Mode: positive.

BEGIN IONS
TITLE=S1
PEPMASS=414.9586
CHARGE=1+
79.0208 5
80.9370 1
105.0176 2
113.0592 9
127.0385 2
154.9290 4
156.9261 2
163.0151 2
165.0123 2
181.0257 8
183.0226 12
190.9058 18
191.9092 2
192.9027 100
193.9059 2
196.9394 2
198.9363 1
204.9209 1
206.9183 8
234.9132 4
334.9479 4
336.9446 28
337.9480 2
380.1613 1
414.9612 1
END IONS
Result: Likely inorganic or metal-containing ion. Eluted at 5.7 min.

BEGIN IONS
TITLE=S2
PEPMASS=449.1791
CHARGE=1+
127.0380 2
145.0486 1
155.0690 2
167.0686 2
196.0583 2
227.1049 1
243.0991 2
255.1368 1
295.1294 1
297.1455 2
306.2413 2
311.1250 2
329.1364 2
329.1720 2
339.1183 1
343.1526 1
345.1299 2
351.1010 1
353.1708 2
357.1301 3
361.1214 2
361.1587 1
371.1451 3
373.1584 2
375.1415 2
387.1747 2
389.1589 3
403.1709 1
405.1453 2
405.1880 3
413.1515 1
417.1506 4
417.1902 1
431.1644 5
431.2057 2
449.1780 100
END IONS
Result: Tentative composition C23H29O9+. This scan alone may not settle the call. Eluted at 6.1 min.

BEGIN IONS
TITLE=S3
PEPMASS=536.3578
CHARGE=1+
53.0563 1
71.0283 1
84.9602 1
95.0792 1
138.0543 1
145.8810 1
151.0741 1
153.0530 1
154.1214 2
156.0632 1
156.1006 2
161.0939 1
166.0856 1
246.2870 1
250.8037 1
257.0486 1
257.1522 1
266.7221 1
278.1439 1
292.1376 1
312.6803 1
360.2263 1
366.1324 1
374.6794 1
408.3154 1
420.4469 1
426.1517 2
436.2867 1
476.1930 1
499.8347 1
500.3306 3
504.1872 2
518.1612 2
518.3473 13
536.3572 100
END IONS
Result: Likely formula C30H49NO7 ([M+H]+, ion C30H50NO7+). Eluted at 5.7 min.

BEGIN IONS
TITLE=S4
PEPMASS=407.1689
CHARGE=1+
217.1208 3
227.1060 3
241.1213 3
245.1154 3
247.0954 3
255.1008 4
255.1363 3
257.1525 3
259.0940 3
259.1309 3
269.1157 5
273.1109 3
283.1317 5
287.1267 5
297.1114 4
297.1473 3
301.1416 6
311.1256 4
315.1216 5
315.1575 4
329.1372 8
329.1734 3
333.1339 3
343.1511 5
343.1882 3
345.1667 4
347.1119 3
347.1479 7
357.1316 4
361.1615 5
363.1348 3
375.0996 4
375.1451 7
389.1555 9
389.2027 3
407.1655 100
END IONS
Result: Main product ions: 347.1479 C19H23O6+, 329.1372 C19H21O5+, 315.1216 C18H19O5+, 301.1416 C18H21O4+. Likely formula C21H26O8 ([M+H]+, ion C21H27O8+). Eluted at 5.9 min.

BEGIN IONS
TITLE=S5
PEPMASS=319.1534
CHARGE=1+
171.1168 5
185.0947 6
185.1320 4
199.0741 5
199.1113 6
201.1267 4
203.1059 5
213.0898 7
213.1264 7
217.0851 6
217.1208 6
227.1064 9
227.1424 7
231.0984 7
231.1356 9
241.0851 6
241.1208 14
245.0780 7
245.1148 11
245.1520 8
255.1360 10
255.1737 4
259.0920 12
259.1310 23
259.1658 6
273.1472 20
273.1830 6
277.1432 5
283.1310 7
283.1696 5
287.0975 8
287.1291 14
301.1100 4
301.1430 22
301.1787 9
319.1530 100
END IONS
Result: Assigned ions: 273.1472 C17H21O3+, 259.1310 C16H19O3+, 255.1360 C17H19O2+, 245.1520 C16H21O2+, 241.1208 C16H17O2+, 227.1064 C15H15O2+. Likely formula C18H22O5 ([M+H]+, ion C18H23O5+). Eluted at 6.1 min.

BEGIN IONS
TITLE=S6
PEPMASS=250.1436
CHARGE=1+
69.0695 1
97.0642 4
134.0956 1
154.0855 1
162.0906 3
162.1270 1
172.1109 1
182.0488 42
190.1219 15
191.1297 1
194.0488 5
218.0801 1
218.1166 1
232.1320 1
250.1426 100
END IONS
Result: Composition C14H20NO3+; not identified further. Eluted at 6.3 min.

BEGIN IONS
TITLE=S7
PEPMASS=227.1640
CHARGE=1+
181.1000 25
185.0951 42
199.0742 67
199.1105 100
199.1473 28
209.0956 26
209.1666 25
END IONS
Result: Tentative composition C13H23O3+. This scan alone may not settle the call. Eluted at 6.3 min.

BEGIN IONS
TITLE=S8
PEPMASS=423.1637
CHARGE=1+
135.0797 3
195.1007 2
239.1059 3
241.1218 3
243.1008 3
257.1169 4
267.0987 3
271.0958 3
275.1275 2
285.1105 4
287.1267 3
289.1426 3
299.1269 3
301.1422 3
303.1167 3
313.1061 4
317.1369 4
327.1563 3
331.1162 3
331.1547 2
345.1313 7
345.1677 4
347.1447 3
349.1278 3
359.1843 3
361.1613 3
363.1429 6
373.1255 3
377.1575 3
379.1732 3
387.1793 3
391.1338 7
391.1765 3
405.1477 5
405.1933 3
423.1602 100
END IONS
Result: Assigned ions: 363.1429 C19H23O7+, 345.1313 C19H21O6+. Likely formula C21H26O9 ([M+H]+, ion C21H27O9+). Eluted at 5.8 min.

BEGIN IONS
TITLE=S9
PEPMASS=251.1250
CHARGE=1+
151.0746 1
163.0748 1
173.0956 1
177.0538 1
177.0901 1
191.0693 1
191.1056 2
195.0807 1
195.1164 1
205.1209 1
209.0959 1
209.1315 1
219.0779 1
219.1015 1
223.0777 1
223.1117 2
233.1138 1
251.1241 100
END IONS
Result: Main product ions: 233.1138 C12H18NaO3+, 191.1056 C12H15O2+, 177.0901 C11H13O2+, 163.0748 C10H11O2+. Likely formula C12H20O4 ([M+Na]+, ion C12H20NaO4+). Eluted at 5.7 min.

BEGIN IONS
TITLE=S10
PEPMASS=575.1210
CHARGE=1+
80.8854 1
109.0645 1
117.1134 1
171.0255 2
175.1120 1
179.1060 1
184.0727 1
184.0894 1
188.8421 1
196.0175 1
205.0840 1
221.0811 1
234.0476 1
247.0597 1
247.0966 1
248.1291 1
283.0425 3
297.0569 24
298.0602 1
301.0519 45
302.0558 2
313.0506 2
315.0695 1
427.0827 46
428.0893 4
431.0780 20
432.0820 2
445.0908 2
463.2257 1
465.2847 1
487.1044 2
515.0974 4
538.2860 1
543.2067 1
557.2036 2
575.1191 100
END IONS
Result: Likely formula C21H28O17 ([M+Na]+, ion C21H28NaO17+). Eluted at 6.0 min.

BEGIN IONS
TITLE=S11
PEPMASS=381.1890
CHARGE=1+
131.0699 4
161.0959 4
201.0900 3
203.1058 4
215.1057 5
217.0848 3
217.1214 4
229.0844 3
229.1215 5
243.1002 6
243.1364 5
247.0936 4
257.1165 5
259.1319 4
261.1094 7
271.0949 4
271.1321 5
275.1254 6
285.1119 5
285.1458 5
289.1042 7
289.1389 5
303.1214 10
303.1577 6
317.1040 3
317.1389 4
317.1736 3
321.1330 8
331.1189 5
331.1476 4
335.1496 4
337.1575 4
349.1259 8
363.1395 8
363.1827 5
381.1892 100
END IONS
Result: Peaks explained: 303.1577 C18H23O4+, 303.1214 C17H19O5+, 275.1254 C16H19O4+. Likely formula C20H28O7 ([M+H]+, ion C20H29O7+). Eluted at 5.9 min.

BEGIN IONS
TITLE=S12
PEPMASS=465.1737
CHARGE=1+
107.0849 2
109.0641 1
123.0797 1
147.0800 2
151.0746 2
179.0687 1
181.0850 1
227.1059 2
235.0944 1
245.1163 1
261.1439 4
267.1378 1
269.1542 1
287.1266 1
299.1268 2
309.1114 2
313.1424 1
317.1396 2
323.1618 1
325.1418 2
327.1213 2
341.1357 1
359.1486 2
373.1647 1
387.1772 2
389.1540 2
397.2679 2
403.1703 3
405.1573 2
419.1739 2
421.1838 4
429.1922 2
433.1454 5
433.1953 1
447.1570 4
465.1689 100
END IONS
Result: Precursor loses CH4O to 433.1454. Small ions: 151.0746 C9H11O2+, 123.0797 C8H11O+, 109.0641 C7H9O+, 107.0849 C8H11+. Eluted at 5.8 min.

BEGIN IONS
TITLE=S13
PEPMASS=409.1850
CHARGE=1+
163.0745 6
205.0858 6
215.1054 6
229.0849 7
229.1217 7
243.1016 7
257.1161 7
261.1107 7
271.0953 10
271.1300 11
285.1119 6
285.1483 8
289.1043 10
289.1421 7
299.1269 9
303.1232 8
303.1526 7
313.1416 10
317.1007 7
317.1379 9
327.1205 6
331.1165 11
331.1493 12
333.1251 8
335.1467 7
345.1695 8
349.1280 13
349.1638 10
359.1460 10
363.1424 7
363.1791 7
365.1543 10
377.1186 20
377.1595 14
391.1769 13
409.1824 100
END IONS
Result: Fragment formulas: 363.1791 C20H27O6+, 359.1460 C20H23O6+, 349.1638 C19H25O6+, 331.1165 C18H19O6+, 313.1416 C19H21O4+, 299.1269 C18H19O4+. Likely formula C21H28O8 ([M+H]+, ion C21H29O8+). Eluted at 6.1 min.

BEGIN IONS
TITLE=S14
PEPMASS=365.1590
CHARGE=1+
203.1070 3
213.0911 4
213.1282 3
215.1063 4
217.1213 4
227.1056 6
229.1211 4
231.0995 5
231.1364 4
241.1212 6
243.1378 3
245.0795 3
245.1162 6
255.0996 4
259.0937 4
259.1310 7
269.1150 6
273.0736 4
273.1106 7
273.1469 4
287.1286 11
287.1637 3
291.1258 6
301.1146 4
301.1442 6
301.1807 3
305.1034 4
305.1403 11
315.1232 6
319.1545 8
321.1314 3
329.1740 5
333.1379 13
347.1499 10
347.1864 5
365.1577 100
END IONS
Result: Likely formula C19H24O7 ([M+H]+, ion C19H25O7+). Eluted at 5.8 min.

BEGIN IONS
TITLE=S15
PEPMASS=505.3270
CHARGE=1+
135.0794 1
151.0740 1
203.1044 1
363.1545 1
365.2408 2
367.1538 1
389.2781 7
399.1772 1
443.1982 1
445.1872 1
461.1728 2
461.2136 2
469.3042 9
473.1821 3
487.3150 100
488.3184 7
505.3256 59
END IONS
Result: Fragment formulas: 487.3150 C28H43N2O5+, 469.3042 C28H41N2O4+, 389.2781 C23H37N2O3+. Likely formula C28H44N2O6 ([M+H]+, ion C28H45N2O6+). Eluted at 6.2 min.

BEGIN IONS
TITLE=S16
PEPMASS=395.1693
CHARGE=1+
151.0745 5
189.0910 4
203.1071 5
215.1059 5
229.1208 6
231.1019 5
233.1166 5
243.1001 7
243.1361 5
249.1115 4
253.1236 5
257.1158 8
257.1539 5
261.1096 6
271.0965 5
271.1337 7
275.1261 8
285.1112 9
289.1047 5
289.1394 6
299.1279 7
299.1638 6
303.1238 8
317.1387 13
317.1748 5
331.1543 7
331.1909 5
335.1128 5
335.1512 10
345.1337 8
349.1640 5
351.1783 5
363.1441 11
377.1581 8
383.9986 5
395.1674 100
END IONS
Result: Composition C20H27O8+; not identified further. This scan alone may not settle the call. Eluted at 6.3 min.

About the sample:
Source given for the study: environmental samples
MS platform: LTQ Orbitrap Elite
Material: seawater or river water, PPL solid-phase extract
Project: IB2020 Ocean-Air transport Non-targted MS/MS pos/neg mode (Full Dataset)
